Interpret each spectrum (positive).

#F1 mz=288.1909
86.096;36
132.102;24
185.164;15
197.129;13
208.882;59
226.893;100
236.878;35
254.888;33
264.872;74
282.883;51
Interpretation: Likely inorganic or metal-containing ion. It comes off at 1.9 min.

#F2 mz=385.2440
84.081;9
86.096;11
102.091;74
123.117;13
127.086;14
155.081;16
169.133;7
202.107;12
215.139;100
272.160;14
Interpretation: Ion C18H33N4O5+, likely [M+H]+ of C18H32N4O5; structure open. It comes off at 1.9 min.
Possible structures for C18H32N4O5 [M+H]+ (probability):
0.07 CC(C)CC(N)C(=O)NCC(=O)N1CCCC1C(=O)NC(C(=O)O)C(C)C (in silico)
0.04 CCC(C)C(N)C(=O)NCC(=O)N1CCCC1C(=O)NC(C(=O)O)C(C)C (in silico)
0.89 something else

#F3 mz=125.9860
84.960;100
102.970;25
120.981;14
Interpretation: Likely calcium adduct ion: CaC3H4NO2+. It comes off at 2.0 min.

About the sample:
Source: Homo sapiens
Instrument: Q Exactive
Preparation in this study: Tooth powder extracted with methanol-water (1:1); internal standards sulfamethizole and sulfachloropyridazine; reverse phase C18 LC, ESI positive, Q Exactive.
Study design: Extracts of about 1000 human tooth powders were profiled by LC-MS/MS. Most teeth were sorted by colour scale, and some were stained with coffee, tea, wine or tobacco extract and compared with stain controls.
Extract: methanol-water (1:1)
Clinical group: no disease reported
Material: tooth powder
Method: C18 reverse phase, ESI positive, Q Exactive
Dataset: phase2 1000 teeth
Tags: Teeth, Stains
